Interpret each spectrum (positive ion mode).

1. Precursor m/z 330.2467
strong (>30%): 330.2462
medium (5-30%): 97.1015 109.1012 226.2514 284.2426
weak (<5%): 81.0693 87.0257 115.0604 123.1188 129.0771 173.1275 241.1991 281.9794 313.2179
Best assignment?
Tentative composition C18H36NO2S+. This scan alone may not settle the call. Eluted at 7.8 min.

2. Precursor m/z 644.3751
strong (>30%): 188.0916 [C8H14NO4+] 341.3070 [C21H41O3+] 560.3356 [C28H51NO8P+ (loss of CH8O4)] 644.3802 [C29H59NO12P+ (precursor)]
medium (5-30%): 140.0730 170.0835 206.0995 220.0372 [C7H11NO5P+] 342.3122 498.9961 561.3328 590.3622 608.3658 626.3615
What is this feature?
Ion C29H59NO12P+, likely [M+H]+ of C29H58NO12P; structure open. Eluted at 7.8 min.
Structure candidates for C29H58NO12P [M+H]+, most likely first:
- CCCCCCCCCCCCCCCCCC(=O)OCC(O)COP(=O)(O)OCCNCC1(O)OCC(O)C(O)C1O: 0.17
- CCCCCCCCCCCCCCCCCC(=O)OC(CO)COP(=O)(O)OCCNCC1(O)OCC(O)C(O)C1O: 0.17
- other: 0.66

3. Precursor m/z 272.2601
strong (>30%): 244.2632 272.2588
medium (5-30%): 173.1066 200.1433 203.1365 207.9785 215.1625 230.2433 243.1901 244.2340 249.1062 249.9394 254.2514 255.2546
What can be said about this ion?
Composition C16H34NO2+; not identified further. This scan alone may not settle the call. Eluted at 7.8 min.

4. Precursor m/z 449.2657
strong (>30%): 169.0275 337.2760 [C21H37O3+] 431.2557 [C22H40O6P+ (loss of H2O)]
medium (5-30%): 95.0865 [C7H11+] 112.9999 [CH6O4P+] 187.0443 212.9866 263.1978 263.2375 [C18H31O+] 327.1405 338.2735 410.9773 432.2538 447.2813
Which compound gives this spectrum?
Ion C22H42O7P+, likely [M+H]+ of C22H41O7P; structure open. Eluted at 7.8 min.
Structure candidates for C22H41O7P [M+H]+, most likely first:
- CCCCCC=CCC=CCCCCCCCC(=O)OCC(O)COP(=O)(O)OC: 0.45
- other: 0.55

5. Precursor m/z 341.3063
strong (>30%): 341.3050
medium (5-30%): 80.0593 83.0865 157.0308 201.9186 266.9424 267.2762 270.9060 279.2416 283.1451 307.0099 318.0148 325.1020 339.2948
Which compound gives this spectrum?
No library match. Formula: undetermined. Small ions: 83.0865 C6H11+. Eluted at 7.9 min.

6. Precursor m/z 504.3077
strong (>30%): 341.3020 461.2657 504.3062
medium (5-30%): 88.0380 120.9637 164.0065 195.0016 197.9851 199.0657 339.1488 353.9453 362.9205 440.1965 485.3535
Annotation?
Tentatively the lipid LPE 18:0 (C23H48NO7P, [M+Na]+). Eluted at 7.9 min.

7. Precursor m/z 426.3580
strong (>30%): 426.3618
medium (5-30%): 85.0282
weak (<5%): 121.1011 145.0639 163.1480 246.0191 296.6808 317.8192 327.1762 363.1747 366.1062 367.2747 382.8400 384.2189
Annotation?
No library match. Formula: undetermined. Small ions: 163.1480 C12H19+, 121.1011 C9H13+, 85.0282 C4H5O2+. Eluted at 7.9 min.

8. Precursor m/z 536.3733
strong (>30%): 184.0740 [C5H15NO4P+] 536.3706 [C27H55NO7P+ (precursor)]
medium (5-30%): 104.1025 181.0215 221.1422 [C13H19NO2+•] 242.2541 311.2203 348.0496 369.0500 457.0727 482.0685 493.5356
weak (<5%): 135.0757 256.8774
What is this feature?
Tentatively the lipid LPC 19:1 (C27H54NO7P, [M+H]+). Eluted at 7.9 min.

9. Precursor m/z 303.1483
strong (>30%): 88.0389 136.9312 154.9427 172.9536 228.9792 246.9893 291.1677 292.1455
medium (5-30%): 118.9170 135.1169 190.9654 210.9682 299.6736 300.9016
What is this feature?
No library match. Formula: undetermined. Small ions: 135.1169 C10H15+, 88.0389 C3H6NO2+. Eluted at 8.0 min.

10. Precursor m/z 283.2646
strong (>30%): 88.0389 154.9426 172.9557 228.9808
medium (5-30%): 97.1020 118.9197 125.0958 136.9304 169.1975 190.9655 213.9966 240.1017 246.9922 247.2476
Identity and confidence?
Tentative composition C18H35O2+. This scan alone may not settle the call. Some main peaks are unassigned, so the spectrum may be mixed. Eluted at 8.0 min.

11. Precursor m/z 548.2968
strong (>30%): 341.3070 [C21H41O3+] 461.2652 548.2959 [C24H48NNaO9P+ (precursor)]
medium (5-30%): 146.9827 [C2H5NaO4P+] 184.0746 342.3146 [C22H41NNa+] 478.2318 487.2790 [C23H45NaO7P+ (loss of CH3NO2)] 495.2430 545.2875 545.7917 546.2849 546.3474 546.4006
Annotation?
Likely the lipid LPS 18:0 (C24H48NO9P, [M+Na]+). Eluted at 8.0 min.

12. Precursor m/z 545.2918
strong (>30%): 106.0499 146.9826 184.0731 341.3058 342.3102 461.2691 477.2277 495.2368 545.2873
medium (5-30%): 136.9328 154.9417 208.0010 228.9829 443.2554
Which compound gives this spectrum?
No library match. Formula: undetermined. Mass differences fit C5H8 to 477.2277. Small ions: 106.0499 C3H8NO3+. Eluted at 8.0 min.

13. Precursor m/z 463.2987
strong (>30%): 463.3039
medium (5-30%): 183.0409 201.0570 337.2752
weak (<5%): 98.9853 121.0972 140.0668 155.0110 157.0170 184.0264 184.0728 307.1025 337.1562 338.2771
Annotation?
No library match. Formula: undetermined. Small ions: 121.0972 C4H13N2O2+. Eluted at 8.1 min.

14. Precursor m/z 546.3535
strong (>30%): 104.1073 [C5H14NO+] 487.2812 [C23H45NaO7P+ (loss of C3H9N)] 543.3480 546.3535 [C26H54NNaO7P+ (precursor)]
medium (5-30%): 86.0967 [C5H12N+] 146.9807 184.0720 341.3041 [C21H41O3+] 488.2843 543.8486 544.3507
weak (<5%): 477.2335 506.3631 [C26H53NO6P+ (loss of HNaO)] 524.3715
Which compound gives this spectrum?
Likely the lipid LPC 18:0 (C26H54NO7P, [M+Na]+). Eluted at 8.2 min.

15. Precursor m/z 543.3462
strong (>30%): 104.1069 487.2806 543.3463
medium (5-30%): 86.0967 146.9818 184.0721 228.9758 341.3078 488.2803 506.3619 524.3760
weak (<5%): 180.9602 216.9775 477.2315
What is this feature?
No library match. Formula: undetermined. Small ions: 104.1069 C5H14NO+, 86.0967 C5H12N+. Commonly read as 104.1069 (choline), though other structures fit. Eluted at 8.2 min.

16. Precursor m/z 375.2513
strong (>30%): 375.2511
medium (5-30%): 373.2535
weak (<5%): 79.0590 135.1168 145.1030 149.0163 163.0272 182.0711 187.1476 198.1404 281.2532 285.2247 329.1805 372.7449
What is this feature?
Composition C21H36NaO4+; not identified further. Another ion of the same compound would help confirm this. Eluted at 8.2 min.

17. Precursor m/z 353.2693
strong (>30%): 261.2225 [C18H29O+ (loss of C3H8O3)] 353.2690 [C21H37O4+ (precursor)]
medium (5-30%): 93.0677 95.0873 109.1007 [C8H13+] 123.1156 135.1165 [C10H15+] 137.1349 149.1334 [C11H17+] 163.1484 [C12H19+] 175.1482 [C13H19+] 243.2102 [C18H27+] 262.2279 335.2550
What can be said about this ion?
Ion C21H37O4+, likely [M+H]+ of C21H36O4; structure open. This scan alone may not settle the call. Eluted at 8.2 min.

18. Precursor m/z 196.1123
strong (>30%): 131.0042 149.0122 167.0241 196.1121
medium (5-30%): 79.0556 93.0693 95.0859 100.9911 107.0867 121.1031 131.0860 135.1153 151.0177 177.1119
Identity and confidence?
Tentative composition C14H14N+. Possibly formed in the source. Some main peaks are unassigned, so the spectrum may be mixed. Eluted at 8.2 min.

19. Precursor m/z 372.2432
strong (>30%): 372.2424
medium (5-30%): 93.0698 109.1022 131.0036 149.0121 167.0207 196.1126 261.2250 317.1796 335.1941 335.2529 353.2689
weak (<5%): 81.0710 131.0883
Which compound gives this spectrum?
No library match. Formula: undetermined. Small ions: 109.1022 C8H13+, 93.0698 C7H9+. Eluted at 8.2 min.

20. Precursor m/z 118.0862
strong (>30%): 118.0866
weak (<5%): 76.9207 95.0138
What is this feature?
Composition C5H12NO2+; not identified further. This scan alone may not settle the call. Eluted at 8.3 min.

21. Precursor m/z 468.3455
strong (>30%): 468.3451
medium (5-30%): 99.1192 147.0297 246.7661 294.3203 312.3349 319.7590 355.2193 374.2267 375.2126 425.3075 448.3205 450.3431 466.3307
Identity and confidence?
Composition C23H51NO6P+; not identified further. This scan alone may not settle the call. Eluted at 8.3 min.

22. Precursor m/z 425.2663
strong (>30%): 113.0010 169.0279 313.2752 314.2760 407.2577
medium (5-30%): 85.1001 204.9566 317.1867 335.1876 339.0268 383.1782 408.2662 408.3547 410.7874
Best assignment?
[M+H]+ of C20H41O7P; a weak lead is CCCCCCCCCCCCCCCC(=O)OCC(O)COP(=O)(O)OC or something close to it. Eluted at 8.3 min.

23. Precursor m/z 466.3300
strong (>30%): 294.3173 [C20H40N+] 466.3292 [C23H49NO6P+ (precursor)]
medium (5-30%): 312.3297
weak (<5%): 142.0273 [C2H9NO4P+] 184.0709 185.0810 295.3137 313.3318 337.2813 338.2728 392.2916 [C20H43NO4P+ (loss of C3H6O2)] 423.2994 448.3141 449.3432
What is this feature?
Likely the lipid LPE O-18:1 (C23H48NO6P, [M+H]+). Eluted at 8.3 min.

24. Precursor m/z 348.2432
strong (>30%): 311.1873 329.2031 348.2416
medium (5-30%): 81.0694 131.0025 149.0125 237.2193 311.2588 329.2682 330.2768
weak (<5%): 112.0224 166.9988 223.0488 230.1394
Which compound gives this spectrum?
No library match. Formula: undetermined. Small ions: 81.0694 C6H9+. Eluted at 8.5 min.

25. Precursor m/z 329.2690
strong (>30%): 219.2118 [C16H27+] 237.2220 [C16H29O+ (loss of C3H8O3)] 311.2592 [C19H35O3+ (loss of H2O)] 329.2699 [C19H37O4+ (precursor)]
medium (5-30%): 81.0709 [C6H9+] 107.0883 121.1010 [C9H13+] 123.1186 137.1304 149.1329 [C11H17+] 153.1272 [C10H17O+] 238.2198 255.2324 [C16H31O2+ (loss of C3H6O2)] 312.2608
Which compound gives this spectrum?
Likely the lipid MG 16:1 (C19H36O4, [M+H]+). Eluted at 8.5 min.

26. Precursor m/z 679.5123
strong (>30%): 351.2511 [C19H36NaO4+]
medium (5-30%): 348.2438 348.7466 352.2549 512.3716
weak (<5%): 512.8757
What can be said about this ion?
Likely the lipid MG 16:1 (C19H36O4, [2M+Na]+). Another ion of the same compound would help confirm this. Eluted at 8.5 min.

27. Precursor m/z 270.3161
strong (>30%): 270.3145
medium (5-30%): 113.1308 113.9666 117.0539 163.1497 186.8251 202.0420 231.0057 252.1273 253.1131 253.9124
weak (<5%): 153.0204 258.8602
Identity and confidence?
Tentative composition C18H40N+. Eluted at 8.5 min.

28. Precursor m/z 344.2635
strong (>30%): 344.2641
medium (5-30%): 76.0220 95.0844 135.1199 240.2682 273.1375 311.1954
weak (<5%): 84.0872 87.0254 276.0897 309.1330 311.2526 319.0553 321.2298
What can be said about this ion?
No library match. Formula: undetermined. Eluted at 8.5 min.

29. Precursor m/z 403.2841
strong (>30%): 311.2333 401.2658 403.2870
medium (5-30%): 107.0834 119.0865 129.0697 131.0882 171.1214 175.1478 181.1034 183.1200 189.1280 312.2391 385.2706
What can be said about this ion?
Tentative composition C25H39O4+. Eluted at 8.6 min.

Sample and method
Species: Mus musculus
Instrument: maXis
Material: small intestine
Treatment: saline, Streptococcus
Study: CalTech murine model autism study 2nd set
